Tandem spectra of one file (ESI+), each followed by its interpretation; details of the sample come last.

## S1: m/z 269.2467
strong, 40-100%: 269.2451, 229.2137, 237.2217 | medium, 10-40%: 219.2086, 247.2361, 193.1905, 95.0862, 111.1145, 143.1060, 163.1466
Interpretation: Likely formula C17H32O2 ([M+H]+, ion C17H33O2+). RT = 413 s

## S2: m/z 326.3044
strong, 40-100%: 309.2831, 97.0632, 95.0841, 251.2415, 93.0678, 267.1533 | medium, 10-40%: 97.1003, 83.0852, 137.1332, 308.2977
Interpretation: By mass alone: 137.1332 C10H17+, 97.1003 C7H13+, 83.0852 C6H11+. RT = 418 s

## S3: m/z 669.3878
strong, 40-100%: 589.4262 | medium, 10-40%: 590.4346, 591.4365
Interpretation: Best ion formula, uncertain: C30H62NaO12S+. This scan alone may not settle the call. Estimated probability 0.64. RT = 423 s.
Peak formulas, by exact mass: 589.4262 = C30H62NaO9+
Structure candidates for C30H62O12S [M+Na]+, most likely first: CCCCCCCCCCCCCCOCCOCCOCCOCCOCCOCCOCCOCCOS(=O)(=O)O 0.32 | other 0.68

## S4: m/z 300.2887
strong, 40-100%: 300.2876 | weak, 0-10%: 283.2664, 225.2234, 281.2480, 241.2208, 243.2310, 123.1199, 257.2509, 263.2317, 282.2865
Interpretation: Likely formula C18H37NO2 ([M+H]+, ion C18H38NO2+). RT = 408 s

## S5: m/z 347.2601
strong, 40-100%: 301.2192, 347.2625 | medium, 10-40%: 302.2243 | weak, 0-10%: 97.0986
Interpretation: Neutral losses: C2H6O to 301.2192. Candidate ion formulas, none certain: C19H39O3S+, score 0.08. RT = 397 s

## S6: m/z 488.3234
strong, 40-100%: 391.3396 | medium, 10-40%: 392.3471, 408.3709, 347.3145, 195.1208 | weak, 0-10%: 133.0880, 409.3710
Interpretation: [M+NH4]+ of C22H46O8S; a weak lead is CCCCCCCCCCCCCCOCCOCCOCCOCCOS(=O)(=O)O or something close to it. Class: Organic sulfuric acids and derivatives. Estimated probability 0.62. RT = 406 s.
Peak formulas, by exact mass: 347.3145 = C20H43O4+ | 391.3396 = C22H47O5+
Structure candidates for C22H46O8S [M+NH4]+, most likely first: CCCCCCCCCCCCCCOCCOCCOCCOCCOS(=O)(=O)O 0.62 | other 0.38

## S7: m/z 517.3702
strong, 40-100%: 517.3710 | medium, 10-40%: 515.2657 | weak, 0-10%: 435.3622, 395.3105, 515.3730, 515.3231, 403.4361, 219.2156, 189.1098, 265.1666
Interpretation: Ion formula C26H54NaO8+; adduct and structure open. Another ion of the same compound would help confirm this. RT = 400 s

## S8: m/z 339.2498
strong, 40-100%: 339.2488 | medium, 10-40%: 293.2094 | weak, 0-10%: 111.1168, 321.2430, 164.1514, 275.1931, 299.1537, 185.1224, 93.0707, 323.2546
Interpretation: Neutral losses: C2H6O to 293.2094. By mass alone: 111.1168 C8H15+, 93.0707 C7H9+. Candidate ion formulas, none certain: C20H35O4+, score 0.40. RT = 409 s

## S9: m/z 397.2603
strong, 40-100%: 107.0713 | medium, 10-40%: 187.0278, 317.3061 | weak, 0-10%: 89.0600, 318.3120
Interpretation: [M+H]+ of C19H40O6S; a weak lead is 2-(2-pentadecoxyethoxy)ethyl hydrogen sulfate, CCCCCCCCCCCCCCCOCCOCCOS(=O)(=O)O or something close to it. Estimated probability 0.61. RT = 421 s.
Peak formulas, by exact mass: 89.0600 = C4H9O2+ | 107.0713 = C4H11O3+ | 187.0278 = C4H11O6S+ | 317.3061 = C19H41O3+
Structure candidates for C19H40O6S [M+H]+, most likely first: 2-(2-pentadecoxyethoxy)ethyl hydrogen sulfate, CCCCCCCCCCCCCCCOCCOCCOS(=O)(=O)O 0.61 | other 0.39

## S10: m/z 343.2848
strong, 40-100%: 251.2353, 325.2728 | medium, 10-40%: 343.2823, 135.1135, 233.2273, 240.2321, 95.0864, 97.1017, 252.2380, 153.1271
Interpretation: Tentatively the lipid MG 17:1 (C20H38O4, [M+H]+). Estimated probability 0.58. RT = 420 s.
Peak formulas, by exact mass: 95.0864 = C7H11+ | 97.1017 = C7H13+ | 153.1271 = C10H17O+ | 233.2273 = C17H29+ | 251.2353 = C17H31O+ | 325.2728 = C20H37O3+ | 343.2823 = C20H39O4+ precursor

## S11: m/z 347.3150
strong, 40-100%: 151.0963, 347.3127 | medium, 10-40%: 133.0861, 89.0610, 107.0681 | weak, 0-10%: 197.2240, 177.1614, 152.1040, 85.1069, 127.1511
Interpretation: Likely formula C20H42O4 ([M+H]+, ion C20H43O4+). This scan alone may not settle the call. Estimated probability 0.88. RT = 402 s.
Peak formulas, by exact mass: 151.0963 = C6H15O4+ | 347.3127 = C20H43O4+ precursor
Structure candidates for C20H42O4 [M+H]+, most likely first: 2-[2-(2-tetradecoxyethoxy)ethoxy]ethanol, CCCCCCCCCCCCCCOCCOCCOCCO 0.31 | 2-[2-(2-tetradecan-7-yloxyethoxy)ethoxy]ethanol, CCCCCCCC(CCCCCC)OCCOCCOCCO 0.03 | other 0.66

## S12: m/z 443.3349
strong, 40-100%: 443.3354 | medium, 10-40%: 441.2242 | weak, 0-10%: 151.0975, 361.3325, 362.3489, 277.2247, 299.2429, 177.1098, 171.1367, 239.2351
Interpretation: Ion formula C23H48NaO6+; adduct and structure open. Another ion of the same compound would help confirm this. RT = 422 s

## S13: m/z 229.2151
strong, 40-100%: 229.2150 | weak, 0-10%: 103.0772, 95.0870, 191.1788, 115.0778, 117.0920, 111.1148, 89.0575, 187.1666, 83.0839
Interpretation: Likely formula C14H28O2 ([M+H]+, ion C14H29O2+). RT = 416 s

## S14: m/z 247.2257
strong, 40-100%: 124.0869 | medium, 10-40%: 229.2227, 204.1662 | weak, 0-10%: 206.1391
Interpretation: Best ion formula, uncertain: C14H31O3+. This scan alone may not settle the call. RT = 417 s

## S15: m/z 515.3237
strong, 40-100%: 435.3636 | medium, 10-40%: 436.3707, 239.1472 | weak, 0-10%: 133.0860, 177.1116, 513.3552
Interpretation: [M+H]+ of C24H50O9S; a weak lead is CCCCCCCCCCCCCCOCCOCCOCCOCCOCCOS(=O)(=O)O or something close to it. Class: Organic sulfuric acids and derivatives. Estimated probability 0.62. RT = 413 s.
Peak formulas, by exact mass: 133.0860 = C6H13O3+ | 177.1116 = C8H17O4+ | 435.3636 = C24H51O6+
Structure candidates for C24H50O9S [M+H]+, most likely first: CCCCCCCCCCCCCCOCCOCCOCCOCCOCCOS(=O)(=O)O 0.62 | other 0.38

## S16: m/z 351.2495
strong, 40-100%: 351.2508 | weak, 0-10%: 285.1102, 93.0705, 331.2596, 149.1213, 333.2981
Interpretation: Ion formula C19H36NaO4+; adduct and structure open. Another ion of the same compound would help confirm this. RT = 410 s

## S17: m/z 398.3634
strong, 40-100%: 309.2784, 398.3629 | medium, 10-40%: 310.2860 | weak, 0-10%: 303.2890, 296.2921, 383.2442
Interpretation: [M]+ of C24H48NO3; a weak lead is CCCCCCCCC=CCCCCCCCC(=O)OCC[N+](C)(C)CCO or something close to it. Class: Fatty Acyls. Estimated probability 0.55. RT = 399 s.
Peak formulas, by exact mass: 296.2921 = C19H38NO+ | 303.2890 = C18H39O3+ | 309.2784 = C20H37O2+ | 398.3629 = C24H48NO3+ precursor
Structure candidates for C24H48NO3 [M]+, most likely first: CCCCCCCCC=CCCCCCCCC(=O)OCC[N+](C)(C)CCO 0.55 | other 0.45

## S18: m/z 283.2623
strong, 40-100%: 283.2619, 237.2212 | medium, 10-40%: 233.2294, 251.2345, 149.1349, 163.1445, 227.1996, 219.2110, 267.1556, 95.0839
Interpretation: Ion formula C18H35O2+; adduct and structure open. RT = 423 s

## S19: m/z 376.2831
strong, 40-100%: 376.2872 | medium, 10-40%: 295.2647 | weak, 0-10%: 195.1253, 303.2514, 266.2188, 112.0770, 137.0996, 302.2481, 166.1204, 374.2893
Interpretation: Best ion formula, uncertain: C23H38NO3+. RT = 409 s

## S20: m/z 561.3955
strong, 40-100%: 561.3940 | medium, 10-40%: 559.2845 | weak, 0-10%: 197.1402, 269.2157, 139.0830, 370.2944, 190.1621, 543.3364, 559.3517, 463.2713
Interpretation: Ion formula C28H58NaO9+; adduct and structure open. Another ion of the same compound would help confirm this. RT = 400 s

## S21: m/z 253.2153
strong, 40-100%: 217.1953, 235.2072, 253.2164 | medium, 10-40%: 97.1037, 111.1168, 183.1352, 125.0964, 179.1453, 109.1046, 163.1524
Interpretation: Ion formula C16H29O2+; adduct and structure open. This scan alone may not settle the call. RT = 405 s

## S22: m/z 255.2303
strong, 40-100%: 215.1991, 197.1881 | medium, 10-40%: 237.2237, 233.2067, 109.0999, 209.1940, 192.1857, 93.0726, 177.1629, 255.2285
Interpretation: Likely formula C16H30O2 ([M+H]+, ion C16H31O2+). This scan alone may not settle the call. Estimated probability 0.84. RT = 399 s.
Peak formulas, by exact mass: 109.0999 = C8H13+ | 177.1629 = C13H21+ | 197.1881 = C13H25O+ | 215.1991 = C13H27O2+ | 255.2285 = C16H31O2+ precursor

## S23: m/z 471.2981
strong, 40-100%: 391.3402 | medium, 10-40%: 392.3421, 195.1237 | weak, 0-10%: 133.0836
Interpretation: [M+H]+ of C22H46O8S; probably CCCCCCCCCCCCCCOCCOCCOCCOCCOS(=O)(=O)O or a near isomer. Class: Organic sulfuric acids and derivatives. Estimated probability 0.71. RT = 404 s.
Peak formulas, by exact mass: 195.1237 = C8H19O5+ | 391.3402 = C22H47O5+
Structure candidates for C22H46O8S [M+H]+, most likely first: CCCCCCCCCCCCCCOCCOCCOCCOCCOS(=O)(=O)O 0.71 | other 0.29

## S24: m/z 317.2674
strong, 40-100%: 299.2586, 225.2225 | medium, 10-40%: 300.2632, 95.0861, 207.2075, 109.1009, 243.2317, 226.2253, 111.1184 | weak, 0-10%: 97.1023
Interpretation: Probably MG 15:0, C18H36O4, as [M+H]+. Estimated probability 0.81. RT = 407 s.
Peak formulas, by exact mass: 95.0861 = C7H11+ | 97.1023 = C7H13+ | 109.1009 = C8H13+ | 225.2225 = C15H29O+ | 243.2317 = C15H31O2+ | 299.2586 = C18H35O3+

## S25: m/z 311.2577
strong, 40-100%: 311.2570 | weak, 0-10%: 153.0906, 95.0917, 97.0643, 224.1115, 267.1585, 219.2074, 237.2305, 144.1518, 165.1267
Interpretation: Best ion formula, uncertain: C19H35O3+. RT = 398 s

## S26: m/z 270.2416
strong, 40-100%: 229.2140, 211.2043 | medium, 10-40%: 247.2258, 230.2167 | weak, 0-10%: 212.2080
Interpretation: Best ion formula, uncertain: C16H32NO2+. Estimated probability 0.84. RT = 421 s.
Peak formulas, by exact mass: 211.2043 = C14H27O+ | 229.2140 = C14H29O2+

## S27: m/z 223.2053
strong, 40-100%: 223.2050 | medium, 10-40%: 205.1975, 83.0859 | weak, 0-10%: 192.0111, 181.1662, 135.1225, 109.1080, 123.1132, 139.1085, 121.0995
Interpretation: Ion formula C15H27O+; adduct and structure open. RT = 415 s

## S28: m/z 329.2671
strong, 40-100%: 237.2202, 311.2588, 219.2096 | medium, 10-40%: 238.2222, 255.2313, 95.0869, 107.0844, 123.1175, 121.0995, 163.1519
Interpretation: Probably MG 16:1, C19H36O4, as [M+H]+. Estimated probability 0.76. RT = 397 s.
Peak formulas, by exact mass: 107.0844 = C8H11+ | 123.1175 = C9H15+ | 219.2096 = C16H27+ | 237.2202 = C16H29O+ | 255.2313 = C16H31O2+ | 311.2588 = C19H35O3+

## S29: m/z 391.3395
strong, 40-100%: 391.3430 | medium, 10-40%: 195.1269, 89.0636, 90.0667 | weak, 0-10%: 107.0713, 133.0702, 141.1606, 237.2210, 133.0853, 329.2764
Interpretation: Best ion formula, uncertain: C22H47O5+. This scan alone may not settle the call. RT = 408 s

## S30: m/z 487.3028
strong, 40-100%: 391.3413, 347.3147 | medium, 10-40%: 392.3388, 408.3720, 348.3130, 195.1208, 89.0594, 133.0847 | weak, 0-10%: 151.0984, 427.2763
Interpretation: By mass alone: 89.0594 C4H9O2+. RT = 405 s

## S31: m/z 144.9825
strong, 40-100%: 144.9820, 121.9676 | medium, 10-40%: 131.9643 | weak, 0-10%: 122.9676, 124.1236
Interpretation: Best ion formula, uncertain: C5H2N2NaS+. This scan alone may not settle the call. Much of the strong signal is not assigned to this ion. RT = 408 s

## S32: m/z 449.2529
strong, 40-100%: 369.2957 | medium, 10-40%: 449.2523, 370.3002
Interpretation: [M+Na]+ of C20H42O7S; probably 2-[2-(2-tetradecoxyethoxy)ethoxy]ethyl hydrogen sulfate, CCCCCCCCCCCCCCOCCOCCOCCOS(=O)(=O)O or a near isomer. Class: Organic sulfuric acids and derivatives. Estimated probability 0.79. RT = 401 s.
Peak formulas, by exact mass: 369.2957 = C20H42NaO4+ | 449.2523 = C20H42NaO7S+ precursor
Structure candidates for C20H42O7S [M+Na]+, most likely first: 2-[2-(2-tetradecoxyethoxy)ethoxy]ethyl hydrogen sulfate, CCCCCCCCCCCCCCOCCOCCOCCOS(=O)(=O)O 0.79 | other 0.21

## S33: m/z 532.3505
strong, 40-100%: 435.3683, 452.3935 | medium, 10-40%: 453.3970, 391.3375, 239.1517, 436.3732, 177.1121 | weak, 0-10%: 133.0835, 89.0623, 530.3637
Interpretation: [M+NH4]+ of C24H50O9S; a weak lead is CCCCCCCCCCCCCCOCCOCCOCCOCCOCCOS(=O)(=O)O or something close to it. RT = 411 s

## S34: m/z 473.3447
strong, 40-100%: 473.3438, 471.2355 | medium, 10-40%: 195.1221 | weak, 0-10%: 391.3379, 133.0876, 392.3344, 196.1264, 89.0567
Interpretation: Best ion formula, uncertain: C24H50NaO7+. Another ion of the same compound would help confirm this. RT = 401 s

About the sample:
Organism: Homo sapiens
Instrument: maXis
Preparation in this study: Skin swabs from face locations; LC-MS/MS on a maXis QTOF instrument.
Material: facial skin swab
Time: day 14, 4 hours after use
Treatment: Colgate facial cleanser
Project: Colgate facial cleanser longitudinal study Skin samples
